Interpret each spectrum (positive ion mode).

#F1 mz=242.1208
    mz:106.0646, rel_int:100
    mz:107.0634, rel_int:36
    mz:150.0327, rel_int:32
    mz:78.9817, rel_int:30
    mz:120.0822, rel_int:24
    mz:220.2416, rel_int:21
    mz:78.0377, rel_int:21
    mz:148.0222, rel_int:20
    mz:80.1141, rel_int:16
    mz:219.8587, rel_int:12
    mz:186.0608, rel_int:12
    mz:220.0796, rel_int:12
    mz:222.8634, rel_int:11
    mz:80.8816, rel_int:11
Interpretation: Tentative composition C12H20NO2S+. Much of the strong signal is not assigned to this ion. Retention 8.6 min.

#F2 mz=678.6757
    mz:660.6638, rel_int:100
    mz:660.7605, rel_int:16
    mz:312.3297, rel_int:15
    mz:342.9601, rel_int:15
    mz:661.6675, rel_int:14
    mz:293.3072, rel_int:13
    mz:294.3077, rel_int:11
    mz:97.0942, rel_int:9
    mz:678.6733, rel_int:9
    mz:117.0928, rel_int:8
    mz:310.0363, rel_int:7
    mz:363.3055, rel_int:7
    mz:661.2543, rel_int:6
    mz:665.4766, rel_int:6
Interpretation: C44H88NO3+; most likely C44H87NO3 as [M+H]+. No structure assigned. Likely class: Sphingolipids. Confidence 0.86. Retention 8.6 min.
Annotated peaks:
- 660.6638: C44H86NO2+ (loss of H2O)
- 678.6733: precursor

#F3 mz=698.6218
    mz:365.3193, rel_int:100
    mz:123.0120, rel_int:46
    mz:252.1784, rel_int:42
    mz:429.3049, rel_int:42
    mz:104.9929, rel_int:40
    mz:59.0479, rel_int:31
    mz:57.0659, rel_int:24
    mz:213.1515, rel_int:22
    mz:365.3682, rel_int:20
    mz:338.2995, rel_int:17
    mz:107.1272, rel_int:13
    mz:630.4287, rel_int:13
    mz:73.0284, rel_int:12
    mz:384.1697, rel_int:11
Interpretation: No formula scored well. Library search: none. Retention 8.6 min.

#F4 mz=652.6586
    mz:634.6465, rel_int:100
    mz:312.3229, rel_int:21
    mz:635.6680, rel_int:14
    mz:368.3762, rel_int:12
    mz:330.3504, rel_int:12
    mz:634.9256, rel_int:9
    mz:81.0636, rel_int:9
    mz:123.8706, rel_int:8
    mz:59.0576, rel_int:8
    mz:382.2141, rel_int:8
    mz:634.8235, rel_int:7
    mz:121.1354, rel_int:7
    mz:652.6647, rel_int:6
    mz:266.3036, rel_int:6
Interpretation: Formula candidates: C42H86NO3+, score 0.21. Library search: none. Retention 8.6 min.

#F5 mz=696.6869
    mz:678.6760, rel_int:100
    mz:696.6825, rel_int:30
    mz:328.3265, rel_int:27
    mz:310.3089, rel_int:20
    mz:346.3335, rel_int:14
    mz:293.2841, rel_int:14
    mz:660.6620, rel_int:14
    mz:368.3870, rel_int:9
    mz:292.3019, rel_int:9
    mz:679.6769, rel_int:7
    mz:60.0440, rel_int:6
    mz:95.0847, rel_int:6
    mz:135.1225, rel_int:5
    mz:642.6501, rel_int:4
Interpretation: Tentative composition C44H90NO4+. Another ion of the same compound would help confirm this. Retention 8.7 min.

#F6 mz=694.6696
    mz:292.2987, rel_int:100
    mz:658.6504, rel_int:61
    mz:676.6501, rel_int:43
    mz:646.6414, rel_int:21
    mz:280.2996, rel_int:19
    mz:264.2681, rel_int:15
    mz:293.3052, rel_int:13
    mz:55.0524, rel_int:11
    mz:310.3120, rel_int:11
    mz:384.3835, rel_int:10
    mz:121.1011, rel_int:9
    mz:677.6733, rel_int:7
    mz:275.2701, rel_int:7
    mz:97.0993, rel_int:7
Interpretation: Likely the lipid Cer 44:1;O3 (C44H87NO4, [M+H]+). Retention 8.7 min.

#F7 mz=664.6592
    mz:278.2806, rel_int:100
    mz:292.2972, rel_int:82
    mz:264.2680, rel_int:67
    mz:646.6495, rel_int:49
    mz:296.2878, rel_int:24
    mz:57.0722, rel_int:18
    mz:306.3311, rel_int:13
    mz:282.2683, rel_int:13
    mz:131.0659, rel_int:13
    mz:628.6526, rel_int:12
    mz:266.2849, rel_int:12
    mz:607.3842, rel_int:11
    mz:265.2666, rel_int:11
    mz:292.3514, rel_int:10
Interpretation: Tentative composition C43H86NO3+. Retention 8.7 min.

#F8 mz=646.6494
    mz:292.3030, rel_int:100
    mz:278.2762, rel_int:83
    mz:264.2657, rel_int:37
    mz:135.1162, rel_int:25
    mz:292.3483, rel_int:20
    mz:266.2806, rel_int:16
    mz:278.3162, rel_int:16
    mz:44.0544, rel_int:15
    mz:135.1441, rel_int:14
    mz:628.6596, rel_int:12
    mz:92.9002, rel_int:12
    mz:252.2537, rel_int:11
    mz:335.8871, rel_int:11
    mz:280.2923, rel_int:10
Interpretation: Tentative composition C43H84NO2+. Much of the strong signal is not assigned to this ion. Retention 8.8 min.

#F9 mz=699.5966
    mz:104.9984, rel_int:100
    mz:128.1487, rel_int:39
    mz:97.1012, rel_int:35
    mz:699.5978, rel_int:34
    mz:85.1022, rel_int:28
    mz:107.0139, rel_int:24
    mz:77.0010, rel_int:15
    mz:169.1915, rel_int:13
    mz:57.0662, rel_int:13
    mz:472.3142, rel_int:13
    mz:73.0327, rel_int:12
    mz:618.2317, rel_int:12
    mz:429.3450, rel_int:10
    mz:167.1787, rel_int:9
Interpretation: No formula scored well. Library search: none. Retention 8.8 min.

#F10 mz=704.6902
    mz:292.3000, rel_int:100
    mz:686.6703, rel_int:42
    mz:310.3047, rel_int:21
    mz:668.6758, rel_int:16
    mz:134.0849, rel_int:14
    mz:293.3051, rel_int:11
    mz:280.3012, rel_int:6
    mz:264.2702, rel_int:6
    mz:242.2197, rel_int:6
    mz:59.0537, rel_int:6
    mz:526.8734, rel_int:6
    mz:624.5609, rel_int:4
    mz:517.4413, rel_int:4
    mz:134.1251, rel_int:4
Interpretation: Tentative composition C46H90NO3+. Retention 9.0 min.

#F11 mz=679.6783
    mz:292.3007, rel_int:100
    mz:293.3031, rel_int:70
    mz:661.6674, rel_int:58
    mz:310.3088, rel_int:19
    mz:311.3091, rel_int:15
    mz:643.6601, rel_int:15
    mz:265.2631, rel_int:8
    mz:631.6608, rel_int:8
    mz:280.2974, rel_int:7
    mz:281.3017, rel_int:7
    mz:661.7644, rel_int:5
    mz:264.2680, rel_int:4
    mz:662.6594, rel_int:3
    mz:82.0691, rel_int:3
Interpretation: Tentative composition C44H88NO3+. What was isolated is the M+1 isotope of that ion. Retention 9.0 min.

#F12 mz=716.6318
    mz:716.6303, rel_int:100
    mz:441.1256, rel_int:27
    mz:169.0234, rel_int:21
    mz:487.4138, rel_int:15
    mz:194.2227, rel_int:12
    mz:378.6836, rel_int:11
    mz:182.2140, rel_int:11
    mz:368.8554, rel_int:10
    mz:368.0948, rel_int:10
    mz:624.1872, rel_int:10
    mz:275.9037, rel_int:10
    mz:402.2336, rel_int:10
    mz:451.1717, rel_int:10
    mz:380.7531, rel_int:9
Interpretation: The ion is C44H87KNO3+. Another ion of the same compound would help confirm this. Retention 9.0 min.

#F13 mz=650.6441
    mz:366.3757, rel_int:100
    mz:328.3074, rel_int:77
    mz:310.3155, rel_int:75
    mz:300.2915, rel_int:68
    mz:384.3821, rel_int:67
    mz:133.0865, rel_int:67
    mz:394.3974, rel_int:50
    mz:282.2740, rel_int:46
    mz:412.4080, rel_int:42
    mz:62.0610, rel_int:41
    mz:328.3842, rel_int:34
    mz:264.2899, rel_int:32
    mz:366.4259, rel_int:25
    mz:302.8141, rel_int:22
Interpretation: Tentative composition C42H84NO3+. Much of the strong signal is not assigned to this ion. Retention 9.1 min.

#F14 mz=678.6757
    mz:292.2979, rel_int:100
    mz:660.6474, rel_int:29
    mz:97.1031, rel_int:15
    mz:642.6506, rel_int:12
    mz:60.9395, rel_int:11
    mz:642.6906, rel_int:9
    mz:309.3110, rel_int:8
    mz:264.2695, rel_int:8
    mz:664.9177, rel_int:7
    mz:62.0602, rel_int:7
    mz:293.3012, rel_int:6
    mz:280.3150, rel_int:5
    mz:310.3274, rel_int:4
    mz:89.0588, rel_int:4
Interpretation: C44H88NO3+; most likely C44H87NO3 as [M+H]+. No structure assigned. Confidence 0.79. Retention 9.1 min.
Annotated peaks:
- 62.0602: C2H8NO+
- 292.2979: C20H38N+
- 642.6506: C44H84NO+ (loss of 2 H2O)

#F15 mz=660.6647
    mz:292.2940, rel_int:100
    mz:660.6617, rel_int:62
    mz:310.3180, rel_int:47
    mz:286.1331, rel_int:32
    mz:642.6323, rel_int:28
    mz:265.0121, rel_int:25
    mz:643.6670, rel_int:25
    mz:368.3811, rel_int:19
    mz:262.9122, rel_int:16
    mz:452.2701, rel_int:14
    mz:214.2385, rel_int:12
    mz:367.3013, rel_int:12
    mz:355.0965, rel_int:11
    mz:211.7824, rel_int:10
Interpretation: Tentative composition C44H86NO2+. Much of the strong signal is not assigned to this ion. Retention 9.1 min.

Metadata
Run type: pooled QC
Method: Q-TOF LC-MS/MS positive mode
Dataset: Metabolomics Workbench ST000330 - GNPS - Effects of Zinc on GI tract metabolites (Part 1: Esophagus)
Tags: Metabolomics Workbench, ST000330, Metabolomics
